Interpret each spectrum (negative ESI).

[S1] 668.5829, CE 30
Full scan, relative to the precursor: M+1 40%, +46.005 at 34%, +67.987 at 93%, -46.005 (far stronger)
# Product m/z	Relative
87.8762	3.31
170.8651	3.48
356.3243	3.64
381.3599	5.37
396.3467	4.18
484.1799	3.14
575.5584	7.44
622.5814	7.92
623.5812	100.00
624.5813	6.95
Likely inorganic or metal-containing ion. It comes off at 1033 s.

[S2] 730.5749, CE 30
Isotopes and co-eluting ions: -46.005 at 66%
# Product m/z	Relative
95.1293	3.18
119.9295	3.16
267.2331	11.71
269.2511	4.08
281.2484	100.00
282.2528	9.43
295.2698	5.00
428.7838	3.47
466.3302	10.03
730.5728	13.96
No confident formula. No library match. It comes off at 1032 s.

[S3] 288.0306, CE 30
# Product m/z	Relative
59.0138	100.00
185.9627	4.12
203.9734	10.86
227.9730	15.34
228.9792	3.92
Tentative formulas, best first: C11H12Cl2N3O2- (91% of fragment height). Top candidate: [M-H]- of C11H13Cl2N3O2. Assuming C11H12Cl2N3O2-: peaks explained: 227.9730 C8H4Cl2N3O-, 203.9734 C6H4Cl2N3O-, 185.9627 C6H2Cl2N3-, 59.0138 C2H3O2-. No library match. The spectrum may be mixed. It comes off at 1032 s.

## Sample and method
Instrument: Thermo Orbitrap ID-X Tribrid
Sample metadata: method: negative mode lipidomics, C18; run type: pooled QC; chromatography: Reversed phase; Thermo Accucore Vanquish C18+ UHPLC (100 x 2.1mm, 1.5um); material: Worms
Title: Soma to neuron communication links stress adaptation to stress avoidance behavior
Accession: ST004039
